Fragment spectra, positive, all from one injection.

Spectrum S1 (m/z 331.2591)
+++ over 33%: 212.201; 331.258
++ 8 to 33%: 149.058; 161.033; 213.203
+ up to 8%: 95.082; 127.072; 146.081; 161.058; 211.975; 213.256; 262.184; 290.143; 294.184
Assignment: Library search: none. Ranked ion formulas (unconfirmed): C17H35N2O4+ (score 0.20, explains 33%). Fragments with one fitting formula: 146.081 C6H12NO3+. Retention time: 4.4 min.

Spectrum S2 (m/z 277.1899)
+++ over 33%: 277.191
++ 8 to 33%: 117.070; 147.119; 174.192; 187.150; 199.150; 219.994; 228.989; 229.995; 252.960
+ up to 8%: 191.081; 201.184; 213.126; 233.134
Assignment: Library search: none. No formula scored well. Fragments with one fitting formula: 117.070 C9H9+. Retention time: 4.5 min.

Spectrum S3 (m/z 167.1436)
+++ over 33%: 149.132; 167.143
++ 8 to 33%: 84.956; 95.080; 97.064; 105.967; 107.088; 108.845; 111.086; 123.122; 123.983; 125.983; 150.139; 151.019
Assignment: Ion formula C11H19O+; adduct and structure open. May be an in-source fragment. Retention time: 4.6 min.

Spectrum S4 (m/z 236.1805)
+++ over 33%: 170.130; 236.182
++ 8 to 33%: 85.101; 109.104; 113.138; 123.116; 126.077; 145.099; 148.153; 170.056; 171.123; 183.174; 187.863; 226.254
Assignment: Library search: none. No formula scored well. Fragments with one fitting formula: 85.101 C6H13+. Retention time: 4.5 min.

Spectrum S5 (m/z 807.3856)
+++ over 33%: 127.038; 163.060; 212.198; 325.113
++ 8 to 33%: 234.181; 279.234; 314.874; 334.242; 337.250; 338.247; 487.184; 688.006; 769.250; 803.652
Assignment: Best ion formula, uncertain: C34H63O21+. Retention time: 4.1 min.

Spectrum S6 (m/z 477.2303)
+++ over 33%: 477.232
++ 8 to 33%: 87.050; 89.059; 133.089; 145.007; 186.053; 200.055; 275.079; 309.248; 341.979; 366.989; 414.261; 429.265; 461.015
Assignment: Ion formula C20H38NaO11+; adduct and structure open. This ion alone may not settle the call. Some main peaks are unassigned, so the spectrum may be mixed. Retention time: 3.7 min.

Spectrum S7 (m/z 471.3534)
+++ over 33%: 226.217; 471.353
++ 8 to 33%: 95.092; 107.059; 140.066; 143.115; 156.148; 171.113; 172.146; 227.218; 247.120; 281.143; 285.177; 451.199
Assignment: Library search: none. No formula scored well. Fragments with one fitting formula: 156.148 C8H18N3+. Retention time: 4.6 min.

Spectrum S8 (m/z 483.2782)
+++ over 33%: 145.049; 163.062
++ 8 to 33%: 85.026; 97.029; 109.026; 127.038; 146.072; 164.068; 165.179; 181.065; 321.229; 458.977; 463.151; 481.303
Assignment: Best ion formula, uncertain: C22H43O11+. This scan alone may not settle the call. Some main peaks are unassigned, so the spectrum may be mixed. Retention time: 4.2 min.

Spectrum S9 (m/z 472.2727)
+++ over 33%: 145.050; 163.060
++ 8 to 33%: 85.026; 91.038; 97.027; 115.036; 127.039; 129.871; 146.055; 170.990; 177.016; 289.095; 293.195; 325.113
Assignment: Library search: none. No formula scored well. Fragments with one fitting formula: 91.038 C3H7O3+. Retention time: 3.9 min.

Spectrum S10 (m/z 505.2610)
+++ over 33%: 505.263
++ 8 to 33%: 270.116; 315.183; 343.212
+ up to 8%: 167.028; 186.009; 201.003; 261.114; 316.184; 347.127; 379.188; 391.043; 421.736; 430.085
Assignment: Best ion formula, uncertain: C22H42NaO11+. This ion alone may not settle the call. Retention time: 4.2 min.

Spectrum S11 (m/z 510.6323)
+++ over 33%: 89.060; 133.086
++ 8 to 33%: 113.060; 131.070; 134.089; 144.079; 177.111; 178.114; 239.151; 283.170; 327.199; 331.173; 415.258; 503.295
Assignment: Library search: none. No formula scored well. Fragments with one fitting formula: 89.060 C4H9O2+. Retention time: 3.6 min.

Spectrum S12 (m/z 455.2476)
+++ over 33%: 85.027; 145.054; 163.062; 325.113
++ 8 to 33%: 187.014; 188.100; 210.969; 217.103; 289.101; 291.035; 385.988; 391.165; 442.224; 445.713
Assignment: Ion formula C20H39O11+; adduct and structure open. This scan alone may not settle the call. Some main peaks are unassigned, so the spectrum may be mixed. Retention time: 3.7 min.

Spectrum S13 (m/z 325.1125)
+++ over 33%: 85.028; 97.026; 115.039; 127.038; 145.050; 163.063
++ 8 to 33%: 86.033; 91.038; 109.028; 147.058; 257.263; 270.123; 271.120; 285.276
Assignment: Ion formula C12H21O10+; adduct and structure open. Some main peaks are unassigned, so the spectrum may be mixed. Retention time: 4.5 min.

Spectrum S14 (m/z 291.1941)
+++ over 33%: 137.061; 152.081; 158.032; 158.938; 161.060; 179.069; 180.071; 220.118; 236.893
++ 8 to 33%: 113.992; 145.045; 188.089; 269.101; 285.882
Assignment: Tentatively Octinoxate, CCCCC(CC)COC(=O)C=Cc1ccc(OC)cc1 or a related isomer (C18H26O3, [M+H]+). Some main peaks are unassigned, so the spectrum may be mixed. Retention time: 4.3 min.

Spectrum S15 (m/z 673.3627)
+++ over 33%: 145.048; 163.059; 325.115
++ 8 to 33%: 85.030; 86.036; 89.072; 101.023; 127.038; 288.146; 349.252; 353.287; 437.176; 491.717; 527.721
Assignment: Best ion formula, uncertain: C30H57O16+. This scan alone may not settle the call. Retention time: 4.6 min.

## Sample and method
Species named by the depositors: Homo sapiens
Acquired on: maXis
Material: personal beauty product
Method: UPLC-Q-TOF maXis positive mode
Dataset: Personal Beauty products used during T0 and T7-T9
